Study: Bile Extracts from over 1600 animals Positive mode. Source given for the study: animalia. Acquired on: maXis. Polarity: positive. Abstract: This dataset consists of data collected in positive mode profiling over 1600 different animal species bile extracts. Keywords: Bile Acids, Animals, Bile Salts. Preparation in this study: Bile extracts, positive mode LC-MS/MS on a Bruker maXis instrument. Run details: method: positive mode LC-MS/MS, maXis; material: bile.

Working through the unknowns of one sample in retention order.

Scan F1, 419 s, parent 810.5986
146.9817 ; intensité 356 | 184.0739 ; intensité 999 <C5H15NO4P+> | 185.0763 ; intensité 82 | 605.5469 ; intensité 71 <C39H73O4+> | 625.5145 ; intensité 45 | 627.5338 ; intensité 134 <C41H71O4+> | 628.5356 ; intensité 60 | 749.4911 ; intensité 36 | 751.5295 ; intensité 66 <C43H76O8P+> | 752.5231 ; intensité 45 <C42H75NO8P+> | 808.5881 ; intensité 34 | 810.5981 ; intensité 97 <C46H85NO8P+ precursor>
Which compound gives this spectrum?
Ion C46H85NO8P+, likely [M+H]+ of C46H84NO8P; structure open. This scan alone may not settle the call. Estimated probability 0.90.

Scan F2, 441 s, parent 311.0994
210.0766 ; intensité 37 | 239.0601 ; intensité 31 | 259.0701 ; intensité 69 <C11H10F3N2O2+> | 264.0511 ; intensité 120 <C13H7F3N2O+•> | 279.0730 ; intensité 999 <C14H10F3N2O+> | 280.0758 ; intensité 132 | 311.0994 ; intensité 225 <C15H14F3N2O2+ precursor>
Best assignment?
[M+H]+ of C15H13F3N2O2; best candidate, uncertain: COC(=O)c1cccnc1Nc1cccc(C(F)(F)F)c1C. Estimated probability 0.70.
Candidates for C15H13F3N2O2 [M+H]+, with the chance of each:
  COC(=O)c1cccnc1Nc1cccc(C(F)(F)F)c1C: 70%
  none of these: 30%

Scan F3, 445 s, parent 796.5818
146.9823 ; intensité 145 | 184.0229 ; intensité 46 <C7H6NO5+> | 184.0732 ; intensité 999 <C5H15NO4P+> | 185.0750 ; intensité 76 | 599.5026 ; intensité 37 | 655.5721 ; intensité 92 | 656.5715 ; intensité 50 <C39H79NO4P+> | 723.4962 ; intensité 57 <C41H72O8P+> | 751.5189 ; intensité 64 | 782.5711 ; intensité 119 <C44H81NO8P+> | 783.5712 ; intensité 73 | 784.5769 ; intensité 34 | 794.5662 ; intensité 54 | 796.5880 ; intensité 61 <C45H83NO8P+ precursor>
Annotation?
Tentative composition C45H83NO8P+.

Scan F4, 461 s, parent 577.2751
133.1077 ; intensité 9 | 203.0674 ; intensité 42 <C10H12NaO3+> | 244.9745 ; intensité 10 | 245.0771 ; intensité 9 <C12H14NaO4+> | 355.1868 ; intensité 76 <C20H28NaO4+> | 356.1801 ; intensité 11 | 373.1976 ; intensité 59 | 374.1978 ; intensité 22 | 447.1430 ; intensité 48 <C24H24NaO7+> | 465.1247 ; intensité 15 | 521.2126 ; intensité 153 <C28H34NaO8+> | 522.2179 ; intensité 41 | 575.2678 ; intensité 13 | 577.2766 ; intensité 999 <C32H42NaO8+ precursor>
Identity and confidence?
Ion C32H42NaO8+, likely [M+Na]+ of C32H42O8; structure open. Estimated probability 0.89.

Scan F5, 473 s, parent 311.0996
210.0817 ; intensité 36 | 239.0601 ; intensité 37 | 259.0660 ; intensité 54 <C14H9F2N2O+> | 264.0502 ; intensité 100 | 265.0540 ; intensité 43 | 279.0746 ; intensité 999 <C14H10F3N2O+> | 280.0801 ; intensité 135 | 311.1013 ; intensité 201 <C15H14F3N2O2+ precursor>
Best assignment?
[M+H]+ of C15H13F3N2O2; best candidate, uncertain: COC(=O)c1cccnc1Nc1cccc(C(F)(F)F)c1C. Estimated probability 0.70.
Candidates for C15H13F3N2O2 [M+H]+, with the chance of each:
  COC(=O)c1cccnc1Nc1cccc(C(F)(F)F)c1C: 70%
  none of these: 30%

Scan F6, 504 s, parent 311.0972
259.0639 ; intensité 75 | 264.0508 ; intensité 85 | 279.0092 ; intensité 43 | 279.0728 ; intensité 999 <C14H10F3N2O+> | 280.0788 ; intensité 166 | 311.1001 ; intensité 229 <C15H14F3N2O2+ precursor>
Which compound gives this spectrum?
[M+H]+ of C15H13F3N2O2; best candidate, uncertain: COC(=O)c1cccnc1Nc1cccc(C(F)(F)F)c1C. Estimated probability 0.70.
Candidates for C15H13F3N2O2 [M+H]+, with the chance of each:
  COC(=O)c1cccnc1Nc1cccc(C(F)(F)F)c1C: 70%
  none of these: 30%

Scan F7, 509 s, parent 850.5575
146.9815 ; intensité 999 <C2H5NaO4P+> | 184.0745 ; intensité 455 | 577.5002 ; intensité 110 | 577.5226 ; intensité 134 | 597.4796 ; intensité 214 | 599.5055 ; intensité 305 | 721.4700 ; intensité 187 | 723.4955 ; intensité 243 | 724.4820 ; intensité 145 | 780.5618 ; intensité 293 | 781.5506 ; intensité 214 | 782.5678 ; intensité 574 | 783.5733 ; intensité 303 <C44H82NO8P+•> | 784.5639 ; intensité 124
Annotation?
Tentative composition C45H82NNaO10P+. Another ion of the same compound would help confirm this. Estimated probability 0.60.

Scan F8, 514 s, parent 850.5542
146.9819 ; intensité 999 <C2H5NaO4P+> | 184.0745 ; intensité 523 | 577.5043 ; intensité 123 | 577.5396 ; intensité 139 | 597.4830 ; intensité 231 | 599.4983 ; intensité 260 | 600.5062 ; intensité 211 | 721.4818 ; intensité 215 | 723.4861 ; intensité 626 | 780.5499 ; intensité 402 | 781.5384 ; intensité 152 | 782.5652 ; intensité 810 | 783.5607 ; intensité 315 | 784.5767 ; intensité 120
What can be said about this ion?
Tentative composition C45H82NNaO10P+. Another ion of the same compound would help confirm this. Estimated probability 0.63.

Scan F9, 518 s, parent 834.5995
146.9816 ; intensité 476 | 184.0738 ; intensité 999 <C5H15NO4P+> | 185.0789 ; intensité 86 | 629.5369 ; intensité 84 | 649.5223 ; intensité 101 | 651.5293 ; intensité 170 | 652.5350 ; intensité 67 | 653.5444 ; intensité 96 | 654.5489 ; intensité 65 | 768.5516 ; intensité 50 <C43H79NO8P+> | 775.5218 ; intensité 90 <C45H76O8P+> | 776.5331 ; intensité 51 | 777.5448 ; intensité 44 <C45H78O8P+> | 834.5900 ; intensité 121 <C48H85NO8P+ precursor>
What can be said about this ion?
Ion C48H85NO8P+, likely [M+H]+ of C48H84NO8P; structure open. Class: Glycerophospholipids. Estimated probability 0.84.

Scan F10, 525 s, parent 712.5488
158.0818 ; intensité 158 <C7H12NO3+> | 159.1164 ; intensité 103 <C12H15+> | 184.0732 ; intensité 190 <C9H12O4+•> | 201.1649 ; intensité 169 <C15H21+> | 215.1802 ; intensité 183 <C16H23+> | 252.1605 ; intensité 96 <C14H22NO3+> | 321.2581 ; intensité 171 <C24H33+> | 339.2642 ; intensité 412 | 340.2703 ; intensité 142 | 414.2987 ; intensité 999 <C26H40NO3+> | 415.2978 ; intensité 278 | 454.2902 ; intensité 307 | 455.3012 ; intensité 95 | 710.5320 ; intensité 155
Annotation?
[M+H]+ of C44H73NO6; a weak lead is CCCCCC=CCC=CCCCCCCCC(=O)OC1CCC2(C)C(CCC3C2CC(O)C2(C)C(C(C)CCC(=O)NCC(=O)O)CCC32)C1 or something close to it. Estimated probability 0.55.
Candidates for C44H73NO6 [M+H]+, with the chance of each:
  CCCCCC=CCC=CCCCCCCCC(=O)OC1CCC2(C)C(CCC3C2CC(O)C2(C)C(C(C)CCC(=O)NCC(=O)O)CCC32)C1: 55%
  none of these: 45%

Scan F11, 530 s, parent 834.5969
146.9813 ; intensité 708 | 164.9913 ; intensité 59 | 184.0732 ; intensité 999 <C5H15NO4P+> | 185.0767 ; intensité 80 | 629.5424 ; intensité 67 | 649.5185 ; intensité 258 | 650.5275 ; intensité 141 | 651.5289 ; intensité 184 | 652.5237 ; intensité 91 | 773.5173 ; intensité 94 | 775.5239 ; intensité 161 <C45H76O8P+> | 776.5339 ; intensité 79 | 832.5756 ; intensité 118 | 834.6035 ; intensité 167 <C48H85NO8P+ precursor>
Identity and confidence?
Likely the lipid PC 40:6 (C48H84NO8P, [M+H]+). This scan alone may not settle the call. Estimated probability 0.73.

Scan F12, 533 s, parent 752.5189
146.9822 ; intensité 782 | 184.0725 ; intensité 999 <C5H15NO4P+> | 185.0780 ; intensité 59 | 542.4921 ; intensité 60 <C36H64NO2+> | 547.4694 ; intensité 129 <C35H63O4+> | 548.4678 ; intensité 63 <C34H62NO4+> | 551.5035 ; intensité 82 <C35H67O4+> | 569.4556 ; intensité 323 | 570.4566 ; intensité 108 | 573.4838 ; intensité 84 <C37H65O4+> | 693.4404 ; intensité 162 | 695.4559 ; intensité 50 | 697.4769 ; intensité 69 <C39H70O8P+> | 752.5180 ; intensité 168 <C42H75NO8P+ precursor>
What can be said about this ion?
Tentative composition C42H75NO8P+. Estimated probability 0.50.

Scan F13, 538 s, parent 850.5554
146.9817 ; intensité 999 <C2H5NaO4P+> | 184.0739 ; intensité 110 | 577.5071 ; intensité 214 | 578.5225 ; intensité 77 | 599.5056 ; intensité 400 | 600.5106 ; intensité 211 | 721.4763 ; intensité 72 | 723.4946 ; intensité 577 | 724.4944 ; intensité 208 | 725.5089 ; intensité 87 | 782.3703 ; intensité 64 | 782.5693 ; intensité 857 | 783.5712 ; intensité 431 <C44H82NO8P+•> | 784.5901 ; intensité 109
What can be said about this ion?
Tentative composition C45H82NNaO10P+. Another ion of the same compound would help confirm this. Estimated probability 0.60.

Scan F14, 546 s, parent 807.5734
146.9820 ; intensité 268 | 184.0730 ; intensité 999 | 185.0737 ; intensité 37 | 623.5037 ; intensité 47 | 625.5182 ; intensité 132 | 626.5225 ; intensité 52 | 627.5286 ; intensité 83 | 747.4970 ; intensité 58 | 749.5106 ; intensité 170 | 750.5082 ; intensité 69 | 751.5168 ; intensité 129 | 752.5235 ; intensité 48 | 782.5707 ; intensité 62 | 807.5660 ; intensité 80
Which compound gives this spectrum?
A weak lead: PC 38:6, C46H80NO8P, [M+H]+. The selected precursor is its M+1 isotope peak. Estimated probability 0.53.

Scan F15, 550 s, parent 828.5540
146.9832 ; intensité 999 <C4H4O4P+> | 184.0463 ; intensité 87 | 184.0722 ; intensité 466 <C5H15NO4P+> | 489.2371 ; intensité 88 <C27H38O6P+> | 627.5367 ; intensité 101 | 645.4888 ; intensité 295 | 646.4774 ; intensité 111 | 647.4953 ; intensité 141 | 649.5159 ; intensité 667 | 756.5557 ; intensité 116 | 769.4738 ; intensité 124 <C45H70O8P+> | 770.4746 ; intensité 86 <C44H69NO8P+> | 773.5085 ; intensité 259 <C45H74O8P+> | 828.5490 ; intensité 162 <C48H79NO8P+ precursor>
What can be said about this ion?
A weak lead: PC 40:9, C48H78NO8P, [M+H]+. Estimated probability 0.57.

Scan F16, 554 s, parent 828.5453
146.9813 ; intensité 562 <C2H5NaO4P+> | 184.0306 ; intensité 85 | 184.0730 ; intensité 999 | 185.0715 ; intensité 75 | 341.3154 ; intensité 78 | 599.5002 ; intensité 56 | 623.4956 ; intensité 56 | 645.4757 ; intensité 183 | 646.4901 ; intensité 129 | 649.5157 ; intensité 339 | 769.4698 ; intensité 81 | 770.4924 ; intensité 66 | 773.5090 ; intensité 132 | 783.5758 ; intensité 86
Annotation?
Ion formula C46H80NNaO8P+; adduct and structure open. Class: Glycerophospholipids. This scan alone may not settle the call. Estimated probability 0.92.

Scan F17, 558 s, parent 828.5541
146.9817 ; intensité 999 <C2H5NaO4P+> | 184.0729 ; intensité 237 | 341.2959 ; intensité 109 | 623.5013 ; intensité 95 | 627.5317 ; intensité 173 | 645.4821 ; intensité 616 | 646.4970 ; intensité 237 | 647.4885 ; intensité 106 | 649.5153 ; intensité 484 | 650.5277 ; intensité 92 | 769.4834 ; intensité 234 | 770.4694 ; intensité 114 <C42H70NNaO8P+> | 773.5153 ; intensité 242 <C45H74O8P+> | 828.5541 ; intensité 289 <C46H80NNaO8P+ precursor>
Which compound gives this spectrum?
Tentative composition C46H80NNaO8P+. Estimated probability 0.53.

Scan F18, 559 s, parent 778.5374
146.9820 ; intensité 999 <C2H5NaO4P+> | 164.9916 ; intensité 57 <C2H7NaO5P+> | 184.0734 ; intensité 639 | 467.2493 ; intensité 57 | 573.4855 ; intensité 82 | 577.5178 ; intensité 279 | 595.4698 ; intensité 198 | 596.4728 ; intensité 79 | 597.4785 ; intensité 55 | 599.4989 ; intensité 504 | 600.5040 ; intensité 43 | 719.4603 ; intensité 111 <C39H69NaO8P+> | 723.4946 ; intensité 401 | 778.5308 ; intensité 115 <C42H78NNaO8P+ precursor>
Identity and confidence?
Tentative composition C42H78NNaO8P+. Estimated probability 0.59.

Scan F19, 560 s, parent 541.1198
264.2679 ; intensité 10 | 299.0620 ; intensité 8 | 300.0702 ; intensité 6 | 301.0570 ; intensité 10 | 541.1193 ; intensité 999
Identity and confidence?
Reads as siloxane background ion. This scan alone may not settle the call. Estimated probability 0.89.

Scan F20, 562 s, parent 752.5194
146.9819 ; intensité 933 | 184.0734 ; intensité 999 <C5H15NO4P+> | 465.2418 ; intensité 55 <C25H38O6P+> | 547.4706 ; intensité 238 <C35H63O4+> | 548.4581 ; intensité 84 | 548.4797 ; intensité 81 | 551.5021 ; intensité 85 <C35H67O4+> | 569.4517 ; intensité 427 | 570.4523 ; intensité 133 | 573.4776 ; intensité 75 | 693.4423 ; intensité 219 | 694.4474 ; intensité 70 | 697.4890 ; intensité 77 | 752.5240 ; intensité 209 <C42H75NO8P+ precursor>
What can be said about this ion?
Tentative composition C42H75NO8P+. Estimated probability 0.50.

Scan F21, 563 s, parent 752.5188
146.9817 ; intensité 877 | 164.9924 ; intensité 62 | 184.0736 ; intensité 999 <C5H15NO4P+> | 468.3080 ; intensité 109 <C22H47NO7P+> | 469.3101 ; intensité 55 <C26H46O5P+> | 547.4669 ; intensité 236 | 548.4590 ; intensité 68 | 551.4924 ; intensité 97 | 569.4497 ; intensité 369 | 570.4545 ; intensité 104 | 573.4833 ; intensité 65 | 693.4376 ; intensité 235 | 694.4503 ; intensité 114 | 752.5223 ; intensité 240 <C42H75NO8P+ precursor>
What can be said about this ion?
Tentative composition C42H75NO8P+. Estimated probability 0.50.

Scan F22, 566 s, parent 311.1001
239.0613 ; intensité 41 <C11H9F2N2O2+> | 259.0682 ; intensité 35 | 264.0484 ; intensité 121 <C13H7F3N2O+•> | 279.0738 ; intensité 999 <C14H10F3N2O+> | 280.0781 ; intensité 221 | 311.1013 ; intensité 166 <C15H14F3N2O2+ precursor>
Which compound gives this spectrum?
[M+H]+ of C15H13F3N2O2; best candidate, uncertain: COC(=O)c1cccnc1Nc1cccc(C(F)(F)F)c1C. Estimated probability 0.70.
Candidates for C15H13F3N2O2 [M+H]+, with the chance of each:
  COC(=O)c1cccnc1Nc1cccc(C(F)(F)F)c1C: 70%
  none of these: 30%

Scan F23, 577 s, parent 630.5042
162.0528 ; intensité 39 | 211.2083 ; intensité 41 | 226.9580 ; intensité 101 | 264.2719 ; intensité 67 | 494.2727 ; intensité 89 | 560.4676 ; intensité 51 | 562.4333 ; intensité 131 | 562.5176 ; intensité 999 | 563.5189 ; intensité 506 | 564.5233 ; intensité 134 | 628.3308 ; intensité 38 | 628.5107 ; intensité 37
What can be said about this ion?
Reads as inorganic or metal-containing ion. Estimated probability 0.80.

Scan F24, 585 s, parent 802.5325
146.9816 ; intensité 995 | 164.9887 ; intensité 180 | 184.0740 ; intensité 820 | 226.9527 ; intensité 218 | 313.2534 ; intensité 135 <C22H33O+> | 597.4730 ; intensité 329 | 598.5045 ; intensité 109 | 619.4658 ; intensité 999 | 620.4710 ; intensité 441 | 621.4787 ; intensité 195 | 672.6367 ; intensité 96 | 743.4592 ; intensité 531 <C43H68O8P+> | 744.4694 ; intensité 167 <C43H69O8P+•> | 802.5349 ; intensité 319 <C46H77NO8P+ precursor>
What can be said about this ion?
A weak lead: PC 38:8, C46H76NO8P, [M+H]+. Estimated probability 0.70.

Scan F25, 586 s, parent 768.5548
146.9826 ; intensité 319 | 158.9503 ; intensité 60 | 164.0107 ; intensité 110 <C4H7NO4P+> | 184.0732 ; intensité 999 <C5H15NO4P+> | 185.0706 ; intensité 52 | 198.0867 ; intensité 49 | 226.9533 ; intensité 174 | 563.5087 ; intensité 65 | 565.5070 ; intensité 50 | 577.5209 ; intensité 63 | 599.5029 ; intensité 71 <C39H67O4+> | 709.4673 ; intensité 63 | 709.5027 ; intensité 58 | 725.5080 ; intensité 71 <C41H74O8P+>
What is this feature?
Ion C43H79NO8P+, likely [M+H]+ of C43H78NO8P; structure open. Estimated probability 0.84.

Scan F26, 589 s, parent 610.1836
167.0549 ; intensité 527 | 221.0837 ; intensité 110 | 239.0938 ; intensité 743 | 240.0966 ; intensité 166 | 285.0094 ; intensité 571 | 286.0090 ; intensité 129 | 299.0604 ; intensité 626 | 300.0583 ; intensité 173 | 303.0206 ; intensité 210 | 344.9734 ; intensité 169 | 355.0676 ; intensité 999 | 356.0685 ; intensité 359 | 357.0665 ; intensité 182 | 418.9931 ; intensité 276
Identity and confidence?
Reads as siloxane background ion. Estimated probability 0.95.

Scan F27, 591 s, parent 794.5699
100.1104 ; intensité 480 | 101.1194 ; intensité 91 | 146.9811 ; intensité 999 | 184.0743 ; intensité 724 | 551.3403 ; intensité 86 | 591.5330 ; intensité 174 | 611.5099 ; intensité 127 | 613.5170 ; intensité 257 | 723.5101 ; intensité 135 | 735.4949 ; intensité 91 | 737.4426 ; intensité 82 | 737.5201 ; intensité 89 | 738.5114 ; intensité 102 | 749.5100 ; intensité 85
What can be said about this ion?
Tentative composition C45H81NO8P+.

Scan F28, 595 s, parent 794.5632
100.1133 ; intensité 894 | 146.9840 ; intensité 999 <C4H4O4P+> | 158.9661 ; intensité 282 | 164.9894 ; intensité 107 | 184.0753 ; intensité 678 <C12H10NO+> | 226.9460 ; intensité 167 | 612.4966 ; intensité 112 | 613.5013 ; intensité 205 | 666.4590 ; intensité 108 <C38H67O7P+•> | 735.4941 ; intensité 127 <C42H72O8P+> | 737.4413 ; intensité 117 | 737.5029 ; intensité 143 <C41H72NO8P+•> | 738.5176 ; intensité 116 | 782.5786 ; intensité 150
Identity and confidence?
Tentative composition C45H81NO8P+. This scan alone may not settle the call. Estimated probability 0.73.

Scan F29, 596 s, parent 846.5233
146.9817 ; intensité 934 <C2H5NaO4P+> | 467.2503 ; intensité 87 | 577.5179 ; intensité 120 | 595.4851 ; intensité 131 | 599.4133 ; intensité 80 | 599.5082 ; intensité 432 | 600.5114 ; intensité 92 | 719.4643 ; intensité 120 | 723.4943 ; intensité 390 | 724.5063 ; intensité 115 | 778.5148 ; intensité 201 | 779.5318 ; intensité 114 | 782.5704 ; intensité 999 | 783.5607 ; intensité 161
What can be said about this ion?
Tentative composition C45H78NNaO10P+. Another ion of the same compound would help confirm this. Estimated probability 0.67.
